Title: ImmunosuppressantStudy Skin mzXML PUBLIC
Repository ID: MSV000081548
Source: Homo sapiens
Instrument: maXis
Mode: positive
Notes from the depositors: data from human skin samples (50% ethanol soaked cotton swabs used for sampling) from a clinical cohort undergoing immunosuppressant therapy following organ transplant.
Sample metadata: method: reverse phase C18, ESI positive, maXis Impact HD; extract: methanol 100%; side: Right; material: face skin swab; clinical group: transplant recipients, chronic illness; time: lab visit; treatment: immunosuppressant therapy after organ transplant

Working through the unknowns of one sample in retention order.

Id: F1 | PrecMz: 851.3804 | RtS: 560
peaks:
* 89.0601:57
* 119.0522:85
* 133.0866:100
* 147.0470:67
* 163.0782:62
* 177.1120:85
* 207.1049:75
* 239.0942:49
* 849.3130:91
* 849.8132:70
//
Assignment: Fragments with one fitting formula: 133.0866 C6H13O3+, 89.0601 C4H9O2+. No confident formula. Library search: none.

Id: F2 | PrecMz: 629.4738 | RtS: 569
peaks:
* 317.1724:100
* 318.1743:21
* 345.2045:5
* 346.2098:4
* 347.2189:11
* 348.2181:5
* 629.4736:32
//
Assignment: Tentative composition C37H66NaO6+. Another ion of the same compound would help confirm this. Estimated probability 0.56.
Peak formulas, by exact mass: 347.2189 C19H32NaO4+; 317.1724 C17H26NaO4+

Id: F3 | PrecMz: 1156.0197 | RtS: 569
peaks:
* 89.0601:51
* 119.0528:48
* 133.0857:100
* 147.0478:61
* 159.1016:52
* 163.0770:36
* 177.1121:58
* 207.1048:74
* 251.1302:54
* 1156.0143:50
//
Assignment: Fragments with one fitting formula: 89.0601 C4H9O2+. No confident formula. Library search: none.

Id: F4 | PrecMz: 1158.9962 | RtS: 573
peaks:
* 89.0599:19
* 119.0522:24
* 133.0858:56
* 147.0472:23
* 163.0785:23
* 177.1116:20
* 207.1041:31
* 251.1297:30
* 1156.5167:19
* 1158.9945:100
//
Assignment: Fragments with one fitting formula: 89.0599 C4H9O2+. No confident formula. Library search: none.

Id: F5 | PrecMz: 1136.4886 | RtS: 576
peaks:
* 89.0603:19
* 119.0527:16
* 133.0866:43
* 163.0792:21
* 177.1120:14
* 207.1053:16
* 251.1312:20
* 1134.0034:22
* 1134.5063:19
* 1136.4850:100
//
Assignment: Fragments with one fitting formula: 133.0866 C6H13O3+, 89.0603 C4H9O2+. No confident formula. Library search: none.

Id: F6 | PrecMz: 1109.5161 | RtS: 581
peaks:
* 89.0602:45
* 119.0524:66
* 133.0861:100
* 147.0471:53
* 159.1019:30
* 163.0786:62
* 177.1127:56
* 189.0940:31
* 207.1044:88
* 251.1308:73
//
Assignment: Fragments with one fitting formula: 159.1019 C8H15O3+, 89.0602 C4H9O2+. No confident formula. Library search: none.

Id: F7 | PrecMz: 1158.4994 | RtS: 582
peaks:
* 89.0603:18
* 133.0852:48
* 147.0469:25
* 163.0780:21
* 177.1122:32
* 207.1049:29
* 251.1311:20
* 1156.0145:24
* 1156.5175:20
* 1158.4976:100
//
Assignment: Fragments with one fitting formula: 89.0603 C4H9O2+. No confident formula. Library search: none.

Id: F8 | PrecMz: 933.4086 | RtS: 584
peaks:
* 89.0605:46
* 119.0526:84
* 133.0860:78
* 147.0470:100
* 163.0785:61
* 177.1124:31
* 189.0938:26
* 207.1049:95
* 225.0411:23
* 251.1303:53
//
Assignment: Fragments with one fitting formula: 89.0605 C4H9O2+. No confident formula. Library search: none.

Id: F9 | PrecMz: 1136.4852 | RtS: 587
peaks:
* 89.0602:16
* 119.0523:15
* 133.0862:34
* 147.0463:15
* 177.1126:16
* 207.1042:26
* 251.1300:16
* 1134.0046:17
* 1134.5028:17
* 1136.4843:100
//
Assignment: Fragments with one fitting formula: 89.0602 C4H9O2+. No confident formula. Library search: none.

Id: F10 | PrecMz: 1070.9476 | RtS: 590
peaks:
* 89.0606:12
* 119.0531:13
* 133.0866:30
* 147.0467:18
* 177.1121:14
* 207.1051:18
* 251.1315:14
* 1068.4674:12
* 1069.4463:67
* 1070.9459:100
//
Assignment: Fragments with one fitting formula: 133.0866 C6H13O3+, 89.0606 C4H9O2+. No confident formula. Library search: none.

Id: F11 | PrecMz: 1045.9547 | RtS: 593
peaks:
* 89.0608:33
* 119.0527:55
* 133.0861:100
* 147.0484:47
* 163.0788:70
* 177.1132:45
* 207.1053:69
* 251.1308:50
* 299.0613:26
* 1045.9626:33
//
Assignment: Fragments with one fitting formula: 89.0608 C4H9O2+. No confident formula. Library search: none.
